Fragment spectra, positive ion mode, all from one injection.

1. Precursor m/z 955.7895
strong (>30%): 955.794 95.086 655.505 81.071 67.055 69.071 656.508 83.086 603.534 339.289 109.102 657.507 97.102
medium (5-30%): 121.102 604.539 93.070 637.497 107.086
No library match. No formula scored well. Fragments with one fitting formula: 121.102 C9H13+, 109.102 C8H13+, 107.086 C8H11+, 97.102 C7H13+, 95.086 C7H11+, 93.070 C7H9+, 83.086 C6H11+, 81.071 C6H9+, 69.071 C5H9+, 67.055 C5H7+. It comes off at 12.2 min.

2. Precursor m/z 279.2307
strong (>30%): 149.023 81.071 [C6H9+] 95.086 [C7H11+] 67.055 [C5H7+] 279.232 [C18H31O2+ (precursor)] 71.086 [C5H11+] 99.081 [C6H11O+]
medium (5-30%): 147.117 [C11H15+] 109.102 [C8H13+] 123.117 [C9H15+] 165.127 [C11H17O+] 93.070 [C7H9+] 137.132 [C10H17+] 261.221 [C18H29O+ (H2O lost)] 121.101 [C9H13+] 135.117 [C10H15+] 107.086 [C8H11+] 69.071 [C5H9+]
The ion is C18H31O2+. Class: Fatty Acyls. (p = 1.00). It comes off at 12.2 min.

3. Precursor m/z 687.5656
strong (>30%): 687.568 [C45H76NaO3+ (precursor)] 319.224 [C18H32NaO3+]
medium (5-30%): 320.227
weak (<5%): 147.117 [C11H15+] 81.070 [C6H9+] 95.086 [C7H11+]
C45H76NaO3+; most likely C45H76O3 as [M+Na]+. No structure assigned. Class: Steroids and steroid derivatives. (p = 0.81). It comes off at 12.2 min.

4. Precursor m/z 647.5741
strong (>30%): 647.575 [C45H75O2+ (precursor)] 81.070 [C6H9+] 369.351 [C27H45+] 95.086 [C7H11+] 109.101 [C8H13+] 147.117 [C11H15+] 67.055 [C5H7+] 107.086 [C8H11+] 135.117 [C10H15+]
medium (5-30%): 161.132 [C12H17+] 279.232 [C18H31O2+] 93.070 [C7H9+] 121.101 [C9H13+] 83.086 [C6H11+] 133.101 [C10H13+] 367.335 [C27H43+] 159.117 [C12H15+] 119.086 [C9H11+]
Tentatively the lipid CE 18:3 (C45H74O2, [M+H]+). (p = 0.58). It comes off at 12.2 min.

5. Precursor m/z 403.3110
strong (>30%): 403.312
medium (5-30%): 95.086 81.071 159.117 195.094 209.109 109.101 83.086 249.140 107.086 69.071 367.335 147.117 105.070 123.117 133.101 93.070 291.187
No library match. Ranked ion formulas (unconfirmed): C28H39N2+ 0.41. Losses from the precursor: HCl to 367.335. Fragments with one fitting formula: 159.117 C12H15+, 133.101 C10H13+, 123.117 C9H15+, 109.101 C8H13+, 107.086 C8H11+, 105.070 C8H9+, 95.086 C7H11+, 93.070 C7H9+, 83.086 C6H11+, 81.071 C6H9+, 69.071 C5H9+. It comes off at 12.2 min.

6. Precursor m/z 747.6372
strong (>30%): 59.061 [C2H7N2+]
medium (5-30%): 367.337 [C27H43+] 95.086 [C7H11+] 81.070 [C6H9+] 399.362 159.117 [C12H15+] 369.351 405.312 [C24H41N2O3+] 147.117 [C11H15+] 83.061 [C4H7N2+] 105.070 [C8H9+] 83.086 [C6H11+] 69.071 [C5H9+] 133.101 [C10H13+] 109.102 [C8H13+] 400.368 107.086 [C8H11+] 135.117 [C10H15+]
Tentative composition C49H83N2O3+. This ion alone may not settle the call. (p = 0.86). It comes off at 12.2 min.

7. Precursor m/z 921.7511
strong (>30%): 921.751 [C57H102NaO7+ (precursor)]
medium (5-30%): 74.097 639.495 [C39H68NaO5+] 321.240 [C18H34NaO3+] 81.071 [C6H9+] 641.513 95.086 [C7H11+] 67.055 [C5H7+]
weak (<5%): 69.071 [C5H9+] 319.224 [C18H32NaO3+] 109.101 [C8H13+] 640.498 83.086 [C6H11+] 93.070 [C7H9+] 79.055 [C6H7+] 121.101 [C9H13+] 623.502 97.102 [C7H13+]
The ion is C57H102NaO7+. Class: Glycerolipids. (p = 0.92). It comes off at 12.2 min.

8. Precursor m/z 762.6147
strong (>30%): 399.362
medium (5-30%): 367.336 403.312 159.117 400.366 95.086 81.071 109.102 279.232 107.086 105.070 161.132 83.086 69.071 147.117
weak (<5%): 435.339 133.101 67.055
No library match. No formula scored well. Fragments with one fitting formula: 161.132 C12H17+, 159.117 C12H15+, 147.117 C11H15+, 109.102 C8H13+, 107.086 C8H11+, 105.070 C8H9+, 95.086 C7H11+, 83.086 C6H11+, 81.071 C6H9+, 69.071 C5H9+. It comes off at 12.2 min.

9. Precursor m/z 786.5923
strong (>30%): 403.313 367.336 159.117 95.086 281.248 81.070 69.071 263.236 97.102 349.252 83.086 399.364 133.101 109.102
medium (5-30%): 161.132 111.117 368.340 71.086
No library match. No formula scored well. Fragments with one fitting formula: 133.101 C10H13+, 111.117 C8H15+, 109.102 C8H13+, 97.102 C7H13+, 95.086 C7H11+, 83.086 C6H11+, 81.070 C6H9+, 71.086 C5H11+, 69.071 C5H9+. It comes off at 12.2 min.

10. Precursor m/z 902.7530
strong (>30%): 629.490 95.086 [C7H11+] 551.504 [C35H67O4+] 313.274 [C19H37O3+] 81.071 [C6H9+] 71.086 [C5H11+] 109.102 [C8H13+] 67.055 [C5H7+] 83.086 [C6H11+] 69.071 [C5H9+]
medium (5-30%): 611.480 630.495 85.102 [C6H13+] 399.362 [C28H47O+] 97.102 [C7H13+] 575.503 [C37H67O4+] 867.720 [C59H95O4+ (H2O + NH3 lost)] 552.508
Tentative composition C59H100NO5+. This ion alone may not settle the call. (p = 0.69). It comes off at 12.2 min.

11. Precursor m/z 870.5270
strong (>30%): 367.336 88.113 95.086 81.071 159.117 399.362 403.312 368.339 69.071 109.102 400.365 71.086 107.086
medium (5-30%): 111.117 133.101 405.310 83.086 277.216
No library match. No formula scored well. Fragments with one fitting formula: 159.117 C12H15+, 133.101 C10H13+, 111.117 C8H15+, 109.102 C8H13+, 107.086 C8H11+, 95.086 C7H11+, 88.113 C5H14N+, 83.086 C6H11+, 81.071 C6H9+, 71.086 C5H11+, 69.071 C5H9+. It comes off at 12.3 min.

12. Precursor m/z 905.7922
strong (>30%): 81.071 [C6H9+] 631.489 95.086 [C7H11+] 632.492 313.274 [C19H37O3+] 109.101 [C8H13+] 71.086 [C5H11+] 551.507 [C35H67O4+] 83.086 [C6H11+] 552.505 69.071 [C5H9+] 67.055 [C5H7+] 85.102 [C6H13+] 314.277
medium (5-30%): 97.102 [C7H13+] 869.715 613.480 [C34H65N2O7+] 123.117 [C9H15+]
Tentative composition C55H105N2O7+. This ion alone may not settle the call. (p = 0.86). It comes off at 12.3 min.

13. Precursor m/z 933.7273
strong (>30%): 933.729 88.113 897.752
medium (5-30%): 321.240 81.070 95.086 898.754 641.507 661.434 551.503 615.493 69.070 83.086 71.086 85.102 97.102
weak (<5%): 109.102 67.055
Tentative composition C58H102KO6+. This ion alone may not settle the call. It comes off at 12.3 min.

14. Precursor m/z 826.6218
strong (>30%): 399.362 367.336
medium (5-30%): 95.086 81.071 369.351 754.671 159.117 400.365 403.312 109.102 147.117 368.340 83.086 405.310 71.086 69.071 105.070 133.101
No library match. No formula scored well. Fragments with one fitting formula: 159.117 C12H15+, 147.117 C11H15+, 133.101 C10H13+, 109.102 C8H13+, 105.070 C8H9+, 95.086 C7H11+, 83.086 C6H11+, 81.071 C6H9+, 71.086 C5H11+, 69.071 C5H9+. It comes off at 12.3 min.

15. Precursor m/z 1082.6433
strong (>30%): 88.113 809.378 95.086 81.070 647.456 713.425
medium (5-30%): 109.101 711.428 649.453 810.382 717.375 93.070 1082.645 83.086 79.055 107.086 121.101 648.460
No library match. No formula scored well. Fragments with one fitting formula: 121.101 C9H13+, 109.101 C8H13+, 107.086 C8H11+, 95.086 C7H11+, 93.070 C7H9+, 88.113 C5H14N+, 83.086 C6H11+, 81.070 C6H9+, 79.055 C6H7+. It comes off at 12.3 min.

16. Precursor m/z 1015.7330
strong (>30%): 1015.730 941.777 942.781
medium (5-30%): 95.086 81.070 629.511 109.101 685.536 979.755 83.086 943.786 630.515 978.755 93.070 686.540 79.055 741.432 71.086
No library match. No formula scored well. Fragments with one fitting formula: 109.101 C8H13+, 95.086 C7H11+, 93.070 C7H9+, 83.086 C6H11+, 81.070 C6H9+, 79.055 C6H7+, 71.086 C5H11+. It comes off at 12.3 min.

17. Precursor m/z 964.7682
strong (>30%): 81.071 [C6H9+] 667.506 [C41H72KO4+] 95.086 [C7H11+] 67.055 [C5H7+] 599.503 [C39H67O4+] 109.101 [C8H13+] 93.070 [C7H9+] 601.518 [C39H69O4+] 69.071 [C5H9+] 665.490 [C41H70KO4+] 79.055 [C6H7+]
medium (5-30%): 121.101 [C9H13+] 83.086 [C6H11+] 88.113 [C5H14N+] 107.086 [C8H11+] 91.055 [C7H7+] 668.510 123.117 [C9H15+]
Tentative composition C59H107KNO6+. This ion alone may not settle the call. (p = 0.50). It comes off at 12.3 min.

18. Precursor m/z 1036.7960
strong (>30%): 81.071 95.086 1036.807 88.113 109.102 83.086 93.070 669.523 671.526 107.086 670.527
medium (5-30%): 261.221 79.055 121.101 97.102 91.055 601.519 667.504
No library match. No formula scored well. Fragments with one fitting formula: 121.101 C9H13+, 109.102 C8H13+, 107.086 C8H11+, 97.102 C7H13+, 95.086 C7H11+, 93.070 C7H9+, 91.055 C7H7+, 88.113 C5H14N+, 83.086 C6H11+, 81.071 C6H9+, 79.055 C6H7+. It comes off at 12.3 min.

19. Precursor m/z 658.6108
strong (>30%): 385.346 [C27H45O+] 367.336
medium (5-30%): 95.086 [C7H11+] 386.349 81.070 [C6H9+] 159.117 [C12H15+] 109.101 [C8H13+] 135.117 [C10H15+] 149.133 [C11H17+] 107.086 [C8H11+] 83.086 [C6H11+] 133.101 [C10H13+] 123.117 [C9H15+] 69.071 [C5H9+] 121.101 [C9H13+] 173.132 [C13H17+] 368.340 105.070 [C8H9+]
Tentatively CCCCCCCCCCCCCCCC(=O)OC1CCC2(C)C3CCC4(C)C(C(C)CCCC(C)C)CCC4C3CC3OC32C1 or a related isomer (C43H76O3, [M+NH4]+). Class: Steroids and steroid derivatives. (p = 0.52). It comes off at 12.3 min.
Possible structures for C43H76O3 [M+NH4]+ (probability): CCCCCCCCCCCCCCCC(=O)OC1CCC2(C)C3CCC4(C)C(C(C)CCCC(C)C)CCC4C3CC3OC32C1 (0.19); CCCCCCCCCCCCCCCC(=O)OC1CC(O)CC2=CCC3C4CCC(C(C)CCCC(C)C)C4(C)CCC3C21C (0.07); not listed (0.74)

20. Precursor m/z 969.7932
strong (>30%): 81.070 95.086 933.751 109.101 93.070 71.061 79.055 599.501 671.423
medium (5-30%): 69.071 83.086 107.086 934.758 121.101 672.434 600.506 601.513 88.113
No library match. No formula scored well. Losses from the precursor: H2O + NH3 to 934.758. Fragments with one fitting formula: 121.101 C9H13+, 109.101 C8H13+, 107.086 C8H11+, 95.086 C7H11+, 93.070 C7H9+, 88.113 C5H14N+, 83.086 C6H11+, 81.070 C6H9+, 79.055 C6H7+, 71.061 C3H7N2+, 69.071 C5H9+. It comes off at 12.3 min.

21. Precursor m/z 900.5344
strong (>30%): 399.362 367.336 95.086 81.070 159.117 400.365 67.055
medium (5-30%): 69.071 403.312 109.101 617.513 83.086 105.070 603.534 93.070 71.086 368.339 107.086
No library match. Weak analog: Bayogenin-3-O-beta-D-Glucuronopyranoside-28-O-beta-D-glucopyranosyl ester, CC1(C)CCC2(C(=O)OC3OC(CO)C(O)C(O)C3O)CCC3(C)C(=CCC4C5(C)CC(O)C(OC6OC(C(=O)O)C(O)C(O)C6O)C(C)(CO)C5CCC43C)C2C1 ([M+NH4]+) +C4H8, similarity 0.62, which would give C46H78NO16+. No formula scored well. Fragments with one fitting formula: 159.117 C12H15+, 109.101 C8H13+, 107.086 C8H11+, 105.070 C8H9+, 95.086 C7H11+, 93.070 C7H9+, 83.086 C6H11+, 81.070 C6H9+, 71.086 C5H11+, 69.071 C5H9+, 67.055 C5H7+. It comes off at 12.3 min.

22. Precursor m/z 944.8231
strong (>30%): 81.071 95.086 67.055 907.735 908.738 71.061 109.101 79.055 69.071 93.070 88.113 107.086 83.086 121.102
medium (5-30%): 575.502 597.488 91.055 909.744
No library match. No formula scored well. Fragments with one fitting formula: 121.102 C9H13+, 109.101 C8H13+, 107.086 C8H11+, 95.086 C7H11+, 93.070 C7H9+, 91.055 C7H7+, 88.113 C5H14N+, 83.086 C6H11+, 81.071 C6H9+, 79.055 C6H7+, 71.061 C3H7N2+, 69.071 C5H9+, 67.055 C5H7+. It comes off at 12.3 min.

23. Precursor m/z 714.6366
strong (>30%): 367.336 [C27H43+] 399.362 [C28H47O+] 159.117 [C12H15+] 385.346 [C27H45O+]
medium (5-30%): 417.372 [C28H49O2+] 95.086 [C7H11+] 81.070 [C6H9+] 368.339 105.070 [C8H9+] 173.132 [C13H17+] 109.101 [C8H13+] 213.164 [C16H21+] 133.101 [C10H13+] 145.101 [C11H13+] 83.086 [C6H11+] 147.117 [C11H15+] 161.132 [C12H17+] 201.163 [C15H21+]
C46H84NO4+; most likely C46H80O4 as [M+NH4]+. No structure assigned. (p = 0.71). It comes off at 12.3 min.
Possible structures for C46H80O4 [M+NH4]+ (probability): CCCCCCCCC=CCCCCCCCCOC(=O)OC1CC(O)CC2=CCC3C4CCC(C(C)CCCC(C)C)C4(C)CCC3C21C (0.10); not listed (0.90)

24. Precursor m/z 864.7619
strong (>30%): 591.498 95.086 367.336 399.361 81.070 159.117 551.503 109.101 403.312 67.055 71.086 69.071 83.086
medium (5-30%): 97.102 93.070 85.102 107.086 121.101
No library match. No formula scored well. Fragments with one fitting formula: 159.117 C12H15+, 121.101 C9H13+, 109.101 C8H13+, 107.086 C8H11+, 97.102 C7H13+, 95.086 C7H11+, 93.070 C7H9+, 85.102 C6H13+, 83.086 C6H11+, 81.070 C6H9+, 71.086 C5H11+, 69.071 C5H9+, 67.055 C5H7+. It comes off at 12.3 min.

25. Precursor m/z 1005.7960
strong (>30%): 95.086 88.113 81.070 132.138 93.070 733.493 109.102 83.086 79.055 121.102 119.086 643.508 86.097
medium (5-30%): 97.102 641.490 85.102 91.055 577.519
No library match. No formula scored well. Fragments with one fitting formula: 132.138 C7H18NO+, 121.102 C9H13+, 119.086 C9H11+, 109.102 C8H13+, 97.102 C7H13+, 95.086 C7H11+, 93.070 C7H9+, 91.055 C7H7+, 88.113 C5H14N+, 86.097 C5H12N+, 85.102 C6H13+, 83.086 C6H11+, 81.070 C6H9+, 79.055 C6H7+. It comes off at 12.3 min.

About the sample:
Source: Homo sapiens
Study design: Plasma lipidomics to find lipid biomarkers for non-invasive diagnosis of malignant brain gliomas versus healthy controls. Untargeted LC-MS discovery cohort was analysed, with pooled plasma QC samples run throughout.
Extract: chloroform/methanol (2:1)
Material: plasma
Dataset: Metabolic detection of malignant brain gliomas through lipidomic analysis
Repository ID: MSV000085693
